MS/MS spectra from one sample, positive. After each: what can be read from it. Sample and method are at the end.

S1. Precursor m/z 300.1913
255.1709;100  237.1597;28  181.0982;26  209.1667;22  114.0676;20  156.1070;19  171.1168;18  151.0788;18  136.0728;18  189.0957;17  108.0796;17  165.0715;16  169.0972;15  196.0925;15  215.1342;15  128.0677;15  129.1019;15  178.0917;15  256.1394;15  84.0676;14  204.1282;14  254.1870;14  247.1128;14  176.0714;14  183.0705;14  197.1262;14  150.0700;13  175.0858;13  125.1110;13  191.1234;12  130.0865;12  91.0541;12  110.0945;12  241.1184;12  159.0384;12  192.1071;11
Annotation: Ranked ion formulas (unconfirmed): C14H26N3O4+ (score 0.38, explains 64%). Precursor loses CH3NO to 255.1709, CH2O2 to 254.1870, C3H9N to 241.1184. tR 43 s.

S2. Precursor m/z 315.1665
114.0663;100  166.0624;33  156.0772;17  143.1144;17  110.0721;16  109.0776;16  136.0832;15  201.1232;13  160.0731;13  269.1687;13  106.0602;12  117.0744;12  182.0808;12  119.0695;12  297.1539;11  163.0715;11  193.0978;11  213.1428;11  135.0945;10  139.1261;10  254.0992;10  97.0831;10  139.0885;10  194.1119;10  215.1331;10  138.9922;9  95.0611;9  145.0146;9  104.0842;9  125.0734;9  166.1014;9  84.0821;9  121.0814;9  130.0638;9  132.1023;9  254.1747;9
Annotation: Small ions: 119.0695 C5H11O3+, 109.0776 C6H9N2+, 95.0611 C5H7N2+, 84.0821 C5H10N+. tR 51 s.

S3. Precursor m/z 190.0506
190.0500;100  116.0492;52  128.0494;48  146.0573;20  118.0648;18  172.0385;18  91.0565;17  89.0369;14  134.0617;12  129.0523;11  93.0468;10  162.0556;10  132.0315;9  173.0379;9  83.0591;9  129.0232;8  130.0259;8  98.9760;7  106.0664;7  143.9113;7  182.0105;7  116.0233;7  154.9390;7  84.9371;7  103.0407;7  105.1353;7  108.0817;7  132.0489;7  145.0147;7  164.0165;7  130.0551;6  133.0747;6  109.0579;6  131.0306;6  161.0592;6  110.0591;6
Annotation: Likely formula C10H7NO3 ([M+H]+, ion C10H8NO3+). tR 86 s.

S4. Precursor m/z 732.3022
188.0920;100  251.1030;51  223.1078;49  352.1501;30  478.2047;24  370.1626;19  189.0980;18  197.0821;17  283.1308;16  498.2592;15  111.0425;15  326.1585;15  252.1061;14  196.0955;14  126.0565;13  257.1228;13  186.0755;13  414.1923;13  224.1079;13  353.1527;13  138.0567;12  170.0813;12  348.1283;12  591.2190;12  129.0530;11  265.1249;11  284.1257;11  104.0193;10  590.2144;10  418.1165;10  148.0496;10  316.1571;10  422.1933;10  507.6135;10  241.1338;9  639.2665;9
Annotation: Ranked ion formulas (unconfirmed): C40H46NO12+ (score 0.11, explains 100%); C33H50NO17+ (score 0.11, explains 100%). tR 94 s.

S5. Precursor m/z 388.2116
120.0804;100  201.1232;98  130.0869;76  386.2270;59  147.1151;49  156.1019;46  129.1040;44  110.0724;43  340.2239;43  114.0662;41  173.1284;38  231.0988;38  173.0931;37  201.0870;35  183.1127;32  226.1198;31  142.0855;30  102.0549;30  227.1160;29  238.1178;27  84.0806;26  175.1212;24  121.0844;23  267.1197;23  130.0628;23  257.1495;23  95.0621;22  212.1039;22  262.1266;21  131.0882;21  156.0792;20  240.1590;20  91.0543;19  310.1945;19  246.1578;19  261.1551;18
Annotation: Small ions: 102.0549 C4H8NO2+, 95.0621 C5H7N2+, 84.0806 C5H10N+. Possible markers: 84.0806 (lysine or pipecolate immonium). tR 104 s.

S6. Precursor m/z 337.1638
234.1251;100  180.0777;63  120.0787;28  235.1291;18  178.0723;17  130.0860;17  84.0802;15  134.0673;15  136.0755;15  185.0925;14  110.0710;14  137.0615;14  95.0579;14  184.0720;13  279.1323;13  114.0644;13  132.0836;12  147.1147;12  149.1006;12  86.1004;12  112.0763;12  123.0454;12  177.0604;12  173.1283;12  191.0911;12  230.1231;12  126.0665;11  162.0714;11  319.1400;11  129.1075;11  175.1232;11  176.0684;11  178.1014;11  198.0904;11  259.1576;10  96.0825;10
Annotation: Small ions: 96.0825 C6H10N+, 84.0802 C5H10N+. tR 108 s.

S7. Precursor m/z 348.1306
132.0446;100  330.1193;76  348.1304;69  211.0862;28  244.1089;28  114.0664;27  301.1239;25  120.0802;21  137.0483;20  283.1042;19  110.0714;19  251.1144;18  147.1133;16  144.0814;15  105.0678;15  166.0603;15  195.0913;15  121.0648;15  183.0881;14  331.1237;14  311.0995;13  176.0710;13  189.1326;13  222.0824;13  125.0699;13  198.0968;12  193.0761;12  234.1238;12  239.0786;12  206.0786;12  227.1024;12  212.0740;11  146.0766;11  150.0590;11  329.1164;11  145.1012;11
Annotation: Precursor loses H2O to 330.1193. tR 109 s.

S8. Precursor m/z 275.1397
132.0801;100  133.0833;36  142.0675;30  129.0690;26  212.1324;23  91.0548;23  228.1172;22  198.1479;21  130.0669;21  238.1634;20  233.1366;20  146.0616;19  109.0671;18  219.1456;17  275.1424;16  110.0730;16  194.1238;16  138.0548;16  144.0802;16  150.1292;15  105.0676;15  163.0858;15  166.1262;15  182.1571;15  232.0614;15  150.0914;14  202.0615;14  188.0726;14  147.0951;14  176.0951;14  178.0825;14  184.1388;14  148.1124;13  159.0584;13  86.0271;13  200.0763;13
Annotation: Tentative composition C15H19N2O3+. A better scan would help confirm this. Some main peaks are unassigned, so the spectrum may be mixed. tR 112 s.

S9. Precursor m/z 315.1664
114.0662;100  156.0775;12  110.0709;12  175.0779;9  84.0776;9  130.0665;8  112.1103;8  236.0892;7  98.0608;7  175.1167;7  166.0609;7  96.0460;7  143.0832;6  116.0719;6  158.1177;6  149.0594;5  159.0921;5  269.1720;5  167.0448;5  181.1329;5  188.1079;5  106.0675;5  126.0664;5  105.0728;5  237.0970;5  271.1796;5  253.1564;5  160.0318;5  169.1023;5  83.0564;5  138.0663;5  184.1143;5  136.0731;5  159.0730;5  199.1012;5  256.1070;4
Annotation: Ranked ion formulas (unconfirmed): C13H23N4O5+ (score 0.09, explains 86%). Small ions: 116.0719 C5H10NO2+. tR 112 s.

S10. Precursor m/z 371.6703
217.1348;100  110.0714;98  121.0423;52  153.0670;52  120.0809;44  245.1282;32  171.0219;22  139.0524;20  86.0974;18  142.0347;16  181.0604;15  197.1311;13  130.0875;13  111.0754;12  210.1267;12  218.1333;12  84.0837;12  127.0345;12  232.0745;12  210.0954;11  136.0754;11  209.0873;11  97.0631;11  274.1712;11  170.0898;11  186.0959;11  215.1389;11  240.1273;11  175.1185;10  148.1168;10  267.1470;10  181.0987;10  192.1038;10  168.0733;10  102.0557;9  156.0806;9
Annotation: Small ions: 102.0557 C4H8NO2+, 86.0974 C5H12N+. Possible markers: 86.0974 (leucine or isoleucine immonium). tR 116 s.

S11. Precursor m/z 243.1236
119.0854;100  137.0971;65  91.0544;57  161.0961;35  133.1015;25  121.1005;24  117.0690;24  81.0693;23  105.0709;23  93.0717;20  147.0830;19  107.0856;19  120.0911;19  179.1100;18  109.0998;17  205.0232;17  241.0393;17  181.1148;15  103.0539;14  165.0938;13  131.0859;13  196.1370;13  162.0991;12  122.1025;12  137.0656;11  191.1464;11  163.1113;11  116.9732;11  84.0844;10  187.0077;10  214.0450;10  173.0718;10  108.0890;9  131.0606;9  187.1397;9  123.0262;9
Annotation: Likely formula C12H18O5 ([M+H]+, ion C12H19O5+). tR 120 s.
Peaks:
- 163.1113 C11H15O+
- 161.0961 C11H13O+
- 137.0971 C9H13O+
- 133.1015 C10H13+
- 131.0859 C10H11+
- 121.1005 C9H13+
- 119.0854 C9H11+
- 117.0690 C9H9+
- 109.0998 C8H13+
- 107.0856 C8H11+
- 105.0709 C8H9+
- 103.0539 C8H7+
- 93.0717 C7H9+
- 91.0544 C7H7+
- 81.0693 C6H9+

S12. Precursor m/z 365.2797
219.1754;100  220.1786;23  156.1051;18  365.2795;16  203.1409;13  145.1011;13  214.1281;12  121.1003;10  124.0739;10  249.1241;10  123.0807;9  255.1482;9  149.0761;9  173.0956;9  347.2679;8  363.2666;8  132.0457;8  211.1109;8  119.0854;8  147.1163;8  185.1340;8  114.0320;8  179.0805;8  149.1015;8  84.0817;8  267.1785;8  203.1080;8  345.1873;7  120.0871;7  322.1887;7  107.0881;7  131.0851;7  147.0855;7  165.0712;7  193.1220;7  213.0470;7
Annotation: Tentative composition C21H37N2O3+. A better scan would help confirm this. tR 133 s.
Peaks:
- 365.2795 precursor
- 347.2679 C21H35N2O2+
- 219.1754 C15H23O+
- 203.1409 C9H19N2O3+
- 193.1220 C12H17O2+
- 185.1340 C14H17+
- 179.0805 C9H11N2O2+
- 173.0956 C12H13O+
- 165.0712 C13H9+
- 147.1163 C11H15+
- 145.1011 C11H13+
- 132.0457 C8H6NO+
- 131.0851 C10H11+
- 123.0807 C8H11O+
- 121.1003 C9H13+
- 119.0854 C9H11+
- 84.0817 C5H10N+

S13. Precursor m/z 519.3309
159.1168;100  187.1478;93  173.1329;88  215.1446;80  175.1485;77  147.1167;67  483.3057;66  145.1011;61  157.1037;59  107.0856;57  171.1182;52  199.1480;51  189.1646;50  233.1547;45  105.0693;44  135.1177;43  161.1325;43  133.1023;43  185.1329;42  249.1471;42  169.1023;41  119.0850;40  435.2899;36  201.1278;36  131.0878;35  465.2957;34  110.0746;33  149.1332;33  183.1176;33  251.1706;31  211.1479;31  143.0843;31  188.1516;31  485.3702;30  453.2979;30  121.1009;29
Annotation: Tentative composition C30H47O7+. tR 144 s.
Peaks:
- 453.2979 C29H41O4+
- 435.2899 C29H39O3+
- 249.1471 C15H21O3+
- 233.1547 C15H21O2+
- 215.1446 C15H19O+
- 211.1479 C16H19+
- 201.1278 C14H17O+
- 199.1480 C15H19+
- 189.1646 C14H21+
- 187.1478 C14H19+
- 185.1329 C14H17+
- 183.1176 C14H15+
- 175.1485 C13H19+
- 173.1329 C13H17+
- 171.1182 C13H15+
- 169.1023 C13H13+
- 161.1325 C12H17+
- 159.1168 C12H15+
- 149.1332 C11H17+
- 147.1167 C11H15+
- 145.1011 C11H13+
- 143.0843 C11H11+
- 135.1177 C10H15+
- 133.1023 C10H13+
- 131.0878 C10H11+
- 121.1009 C9H13+
- 119.0850 C9H11+
- 107.0856 C8H11+
- 105.0693 C8H9+

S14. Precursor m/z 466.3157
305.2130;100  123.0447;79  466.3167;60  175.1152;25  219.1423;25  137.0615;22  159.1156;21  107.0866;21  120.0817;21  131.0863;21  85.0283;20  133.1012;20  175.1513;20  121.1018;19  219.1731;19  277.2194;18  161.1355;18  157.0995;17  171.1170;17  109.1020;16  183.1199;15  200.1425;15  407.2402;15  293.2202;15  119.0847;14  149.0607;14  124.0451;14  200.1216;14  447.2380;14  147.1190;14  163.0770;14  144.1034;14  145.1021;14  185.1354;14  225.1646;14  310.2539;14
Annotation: Tentative composition C26H44NO6+. tR 156 s.
Peaks:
- 466.3167 precursor
- 407.2402 C23H35O6+
- 305.2130 C19H29O3+
- 277.2194 C18H29O2+
- 225.1646 C17H21+
- 219.1731 C15H23O+
- 200.1425 C14H18N+
- 171.1170 C13H15+
- 163.0770 C10H11O2+
- 159.1156 C12H15+
- 149.0607 C9H9O2+
- 147.1190 C11H15+
- 145.1021 C11H13+
- 144.1034 C7H14NO2+
- 137.0615 C8H9O2+
- 133.1012 C10H13+
- 131.0863 C10H11+
- 123.0447 C7H7O2+
- 121.1018 C9H13+
- 120.0817 C8H10N+
- 119.0847 C9H11+
- 109.1020 C8H13+
- 107.0866 C8H11+
- 85.0283 C4H5O2+

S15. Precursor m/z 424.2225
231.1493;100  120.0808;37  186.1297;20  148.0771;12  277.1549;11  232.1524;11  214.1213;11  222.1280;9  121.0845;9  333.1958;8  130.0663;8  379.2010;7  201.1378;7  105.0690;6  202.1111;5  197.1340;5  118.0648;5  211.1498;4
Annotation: Likely formula C24H29N3O4 ([M+H]+, ion C24H30N3O4+). A better scan would help confirm this. tR 169 s.
Peaks:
- 379.2010 C23H27N2O3+
- 333.1958 C22H25N2O+
- 277.1549 C15H21N2O3+
- 231.1493 C14H19N2O+
- 222.1280 C16H16N+
- 211.1498 C16H19+
- 201.1378 C13H17N2+
- 197.1340 C15H17+
- 186.1297 C13H16N+
- 148.0771 C9H10NO+
- 130.0663 C9H8N+
- 120.0808 C8H10N+
- 118.0648 C8H8N+
- 105.0690 C8H9+

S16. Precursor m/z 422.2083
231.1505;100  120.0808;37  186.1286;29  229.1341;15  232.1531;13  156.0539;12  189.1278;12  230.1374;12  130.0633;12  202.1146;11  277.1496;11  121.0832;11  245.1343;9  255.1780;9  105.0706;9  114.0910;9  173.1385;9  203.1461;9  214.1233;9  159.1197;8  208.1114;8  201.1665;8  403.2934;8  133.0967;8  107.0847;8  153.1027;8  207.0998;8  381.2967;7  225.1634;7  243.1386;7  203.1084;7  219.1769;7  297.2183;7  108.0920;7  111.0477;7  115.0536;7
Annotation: Unknown. tR 172 s.

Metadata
Organism: Mus musculus
Instrument: impact
This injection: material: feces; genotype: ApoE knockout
Title: ApoE-Knockout Mice Hypoxia Antibiotics
Tags: Fecal, Mouse, Hypoxia
